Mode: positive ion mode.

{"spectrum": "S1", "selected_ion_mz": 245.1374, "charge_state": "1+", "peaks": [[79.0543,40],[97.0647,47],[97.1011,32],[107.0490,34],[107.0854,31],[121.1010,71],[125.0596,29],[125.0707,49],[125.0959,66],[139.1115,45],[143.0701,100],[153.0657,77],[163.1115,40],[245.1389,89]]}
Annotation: Best ion formula, uncertain: C12H21O5+. Elutes at 3.2 min.
Fragment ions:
- m/z 79.0543 C6H7+
- m/z 97.0647 C6H9O+
- m/z 97.1011 C7H13+
- m/z 107.0490 C7H7O+
- m/z 107.0854 C8H11+
- m/z 125.0596 C7H9O2+
- m/z 139.1115 C9H15O+
- m/z 143.0701 C7H11O3+
- m/z 163.1115 C11H15O+ loss of CH6O4
- m/z 245.1389 precursor

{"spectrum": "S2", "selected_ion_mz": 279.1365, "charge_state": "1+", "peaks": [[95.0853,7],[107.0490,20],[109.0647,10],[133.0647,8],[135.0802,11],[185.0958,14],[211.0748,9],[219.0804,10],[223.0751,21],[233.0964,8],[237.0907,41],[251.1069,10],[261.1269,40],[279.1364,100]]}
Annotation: Best ion formula, uncertain: C19H19O2+. A better scan would help confirm this. Elutes at 3.2 min.
Fragment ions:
- m/z 95.0853 C7H11+
- m/z 107.0490 C7H7O+
- m/z 109.0647 C7H9O+
- m/z 133.0647 C9H9O+
- m/z 185.0958 C13H13O+ loss of C6H6O
- m/z 211.0748 C14H11O2+ loss of C5H8
- m/z 219.0804 C16H11O+ loss of C3H8O
- m/z 223.0751 C15H11O2+ loss of C4H8
- m/z 233.0964 C17H13O+ loss of C2H6O
- m/z 237.0907 C16H13O2+ loss of C3H6
- m/z 251.1069 C17H15O2+ loss of C2H4
- m/z 261.1269 C19H17O+ loss of H2O
- m/z 279.1364 precursor
Possible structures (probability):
- Oc1ccc2cc1Oc1ccc(cc1)CCC=CC=CC2 as [M+H]+, p=0.18
- Oc1ccc2cc1Oc1ccc(cc1)CCC=CC(O)CC2 as [M+H-H2O]+, p=0.03
- not listed, p=0.79

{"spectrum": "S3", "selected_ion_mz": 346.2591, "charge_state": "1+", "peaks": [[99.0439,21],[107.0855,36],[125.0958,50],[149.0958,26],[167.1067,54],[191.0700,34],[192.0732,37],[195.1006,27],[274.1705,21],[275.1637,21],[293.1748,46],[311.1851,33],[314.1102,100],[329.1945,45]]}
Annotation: Best ion formula, uncertain: C18H36NO5+. A better scan would help confirm this. Elutes at 3.4 min.

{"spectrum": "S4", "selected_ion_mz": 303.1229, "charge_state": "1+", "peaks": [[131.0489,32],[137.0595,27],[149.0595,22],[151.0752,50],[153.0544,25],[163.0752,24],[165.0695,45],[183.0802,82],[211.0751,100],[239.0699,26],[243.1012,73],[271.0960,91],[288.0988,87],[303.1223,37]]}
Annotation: [M+H]+ of C17H18O5; a weak lead is COc1ccc(C=Cc2cc(OC)c(O)c(OC)c2)cc1O or something close to it. Elutes at 3.4 min.
Fragment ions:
- m/z 131.0489 C9H7O+
- m/z 137.0595 C8H9O2+
- m/z 149.0595 C9H9O2+
- m/z 151.0752 C9H11O2+
- m/z 153.0544 C8H9O3+
- m/z 163.0752 C10H11O2+
- m/z 165.0695 C13H9+
- m/z 183.0802 C13H11O+
- m/z 211.0751 C14H11O2+ loss of C3H8O3
- m/z 239.0699 C15H11O3+ loss of C2H8O2
- m/z 243.1012 C15H15O3+ loss of C2H4O2
- m/z 271.0960 C16H15O4+ loss of CH4O
- m/z 288.0988 C16H16O5+•
- m/z 303.1223 precursor

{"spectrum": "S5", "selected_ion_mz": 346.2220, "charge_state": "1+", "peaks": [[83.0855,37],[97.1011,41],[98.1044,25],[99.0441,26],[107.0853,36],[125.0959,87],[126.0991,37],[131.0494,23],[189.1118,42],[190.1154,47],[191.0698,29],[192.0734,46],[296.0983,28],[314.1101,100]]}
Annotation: Best ion formula, uncertain: C17H32NO6+. A better scan would help confirm this. Elutes at 3.4 min.
Fragment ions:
- m/z 83.0855 C6H11+
- m/z 97.1011 C7H13+
- m/z 99.0441 C5H7O2+
- m/z 107.0853 C8H11+
- m/z 131.0494 C9H7O+
- m/z 189.1118 C9H17O4+

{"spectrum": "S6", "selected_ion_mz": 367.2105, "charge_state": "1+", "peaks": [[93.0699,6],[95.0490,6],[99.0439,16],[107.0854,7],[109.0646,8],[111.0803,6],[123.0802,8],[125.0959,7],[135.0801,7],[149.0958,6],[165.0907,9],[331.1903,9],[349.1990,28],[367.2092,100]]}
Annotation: The ion is C20H31O6+. Elutes at 3.5 min.
Fragment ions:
- m/z 93.0699 C7H9+
- m/z 95.0490 C6H7O+
- m/z 99.0439 C5H7O2+
- m/z 107.0854 C8H11+
- m/z 109.0646 C7H9O+
- m/z 111.0803 C7H11O+
- m/z 149.0958 C10H13O+
- m/z 165.0907 C10H13O2+
- m/z 331.1903 C20H27O4+ loss of 2 H2O
- m/z 367.2092 precursor

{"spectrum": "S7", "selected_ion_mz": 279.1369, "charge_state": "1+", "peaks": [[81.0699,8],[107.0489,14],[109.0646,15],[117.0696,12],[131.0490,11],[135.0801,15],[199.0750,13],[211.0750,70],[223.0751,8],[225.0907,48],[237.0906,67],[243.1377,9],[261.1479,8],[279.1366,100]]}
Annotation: Best ion formula, uncertain: C19H19O2+. Elutes at 3.5 min.
Fragment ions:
- m/z 81.0699 C6H9+
- m/z 107.0489 C7H7O+
- m/z 109.0646 C7H9O+
- m/z 117.0696 C9H9+
- m/z 131.0490 C9H7O+
- m/z 199.0750 C13H11O2+ loss of C6H8
- m/z 211.0750 C14H11O2+ loss of C5H8
- m/z 223.0751 C15H11O2+ loss of C4H8
- m/z 225.0907 C15H13O2+ loss of C4H6
- m/z 237.0906 C16H13O2+ loss of C3H6
- m/z 279.1366 precursor
Possible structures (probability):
- Oc1ccc2cc1Oc1ccc(cc1)CCC(O)CCC=C2 as [M+H-H2O]+ (in silico), p=0.05
- Oc1ccc2cc1Oc1ccc(cc1)CCC=CC=CC2 as [M+H]+, p=0.04
- Oc1ccc2cc1Oc1ccc(cc1)CCC=CC(O)CC2 as [M+H-H2O]+, p=0.03
- not listed, p=0.88

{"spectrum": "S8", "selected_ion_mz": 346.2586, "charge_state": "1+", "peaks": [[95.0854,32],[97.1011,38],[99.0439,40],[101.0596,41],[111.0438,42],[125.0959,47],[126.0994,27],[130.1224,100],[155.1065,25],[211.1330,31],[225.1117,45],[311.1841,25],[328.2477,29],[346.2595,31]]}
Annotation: Best ion formula, uncertain: C18H36NO5+. A better scan would help confirm this. Elutes at 3.5 min.
Fragment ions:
- m/z 95.0854 C7H11+
- m/z 97.1011 C7H13+
- m/z 99.0439 C5H7O2+
- m/z 101.0596 C5H9O2+
- m/z 111.0438 C6H7O2+
- m/z 155.1065 C9H15O2+
- m/z 328.2477 C18H34NO4+ loss of H2O
- m/z 346.2595 precursor

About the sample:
Study organism: Homo sapiens
Mass spectrometer: Q Exactive
Study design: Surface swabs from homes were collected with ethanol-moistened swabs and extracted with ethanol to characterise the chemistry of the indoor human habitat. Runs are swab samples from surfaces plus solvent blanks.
Extract: ethanol
Material: surface swab
Setting: house
Project: Homechem LCMS data
